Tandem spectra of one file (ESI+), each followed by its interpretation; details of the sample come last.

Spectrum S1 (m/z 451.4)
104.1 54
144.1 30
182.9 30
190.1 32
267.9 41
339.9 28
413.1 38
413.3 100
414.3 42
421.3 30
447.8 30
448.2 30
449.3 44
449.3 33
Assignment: Best ion formula, uncertain: C29H48NaO2+. Another ion of the same compound would help confirm this. Retention 10.1 min.

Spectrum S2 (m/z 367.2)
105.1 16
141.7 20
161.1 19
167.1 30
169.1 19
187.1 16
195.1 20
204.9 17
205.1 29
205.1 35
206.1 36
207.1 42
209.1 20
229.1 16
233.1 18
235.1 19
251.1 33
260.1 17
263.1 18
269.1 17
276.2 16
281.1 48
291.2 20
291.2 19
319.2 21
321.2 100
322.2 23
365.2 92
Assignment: Best ion formula, uncertain: C23H27O4+. The call may need more than this one scan. Retention 3.1 min.

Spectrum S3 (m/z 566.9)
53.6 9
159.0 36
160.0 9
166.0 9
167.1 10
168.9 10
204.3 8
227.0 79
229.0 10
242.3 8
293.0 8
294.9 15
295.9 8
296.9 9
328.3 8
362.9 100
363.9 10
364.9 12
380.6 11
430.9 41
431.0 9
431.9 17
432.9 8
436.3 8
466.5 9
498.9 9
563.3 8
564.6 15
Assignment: Likely inorganic or metal-containing ion. A better scan would help confirm this. Estimated probability 0.54. Retention 10.7 min.

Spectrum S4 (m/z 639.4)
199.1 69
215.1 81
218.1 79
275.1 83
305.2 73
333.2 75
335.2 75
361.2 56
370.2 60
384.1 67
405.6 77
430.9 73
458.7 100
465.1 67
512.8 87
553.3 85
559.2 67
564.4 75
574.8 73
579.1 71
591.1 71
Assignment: Best ion formula, uncertain: C35H51N4O7+. Another ion of the same compound would help confirm this. Retention 6.2 min.

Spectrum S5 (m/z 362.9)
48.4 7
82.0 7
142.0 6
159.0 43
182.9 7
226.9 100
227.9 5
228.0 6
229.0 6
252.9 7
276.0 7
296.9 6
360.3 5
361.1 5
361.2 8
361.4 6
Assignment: Likely inorganic or metal-containing ion. A better scan would help confirm this. Estimated probability 0.50. Retention 10.6 min.

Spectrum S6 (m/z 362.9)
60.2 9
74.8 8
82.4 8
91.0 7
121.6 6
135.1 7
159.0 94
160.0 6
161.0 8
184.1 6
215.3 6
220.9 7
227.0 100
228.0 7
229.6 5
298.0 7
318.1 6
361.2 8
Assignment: Likely inorganic or metal-containing ion. A better scan would help confirm this. Estimated probability 0.75. Retention 12.2 min.

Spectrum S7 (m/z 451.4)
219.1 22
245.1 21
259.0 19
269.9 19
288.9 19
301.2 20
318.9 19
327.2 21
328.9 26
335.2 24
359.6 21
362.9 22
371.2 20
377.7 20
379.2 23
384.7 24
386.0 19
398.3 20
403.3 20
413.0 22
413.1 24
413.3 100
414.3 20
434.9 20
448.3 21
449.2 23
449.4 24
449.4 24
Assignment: Best ion formula, uncertain: C29H48NaO2+. Another ion of the same compound would help confirm this. Retention 10.1 min.

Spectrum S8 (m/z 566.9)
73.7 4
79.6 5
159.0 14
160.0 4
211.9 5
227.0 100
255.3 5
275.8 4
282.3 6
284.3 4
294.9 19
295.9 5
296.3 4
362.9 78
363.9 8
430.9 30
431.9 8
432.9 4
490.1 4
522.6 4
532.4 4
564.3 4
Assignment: Likely inorganic or metal-containing ion. A better scan would help confirm this. Estimated probability 0.55. Retention 12.2 min.

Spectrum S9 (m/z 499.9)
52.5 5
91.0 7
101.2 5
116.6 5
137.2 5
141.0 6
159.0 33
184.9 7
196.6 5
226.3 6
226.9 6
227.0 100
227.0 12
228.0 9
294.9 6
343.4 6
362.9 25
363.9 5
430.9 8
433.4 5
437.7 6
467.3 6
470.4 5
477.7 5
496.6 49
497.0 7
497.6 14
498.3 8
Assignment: Likely inorganic or metal-containing ion. A better scan would help confirm this. Estimated probability 0.71. Retention 11.7 min.

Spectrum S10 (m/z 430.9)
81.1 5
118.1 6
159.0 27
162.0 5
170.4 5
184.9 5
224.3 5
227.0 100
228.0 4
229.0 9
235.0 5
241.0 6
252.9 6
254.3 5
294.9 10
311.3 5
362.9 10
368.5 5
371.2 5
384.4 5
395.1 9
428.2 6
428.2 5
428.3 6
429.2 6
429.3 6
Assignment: Likely inorganic or metal-containing ion. A better scan would help confirm this. Estimated probability 0.71. Retention 11.5 min.

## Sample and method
Organism or sample type: Cyanobacteria
Mass spectrometer: maXis
Preparation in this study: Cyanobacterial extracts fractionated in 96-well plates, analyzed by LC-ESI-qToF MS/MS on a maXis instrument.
Method: LC-ESI-qToF MS/MS, maXis
Data set: Cyanobacteria
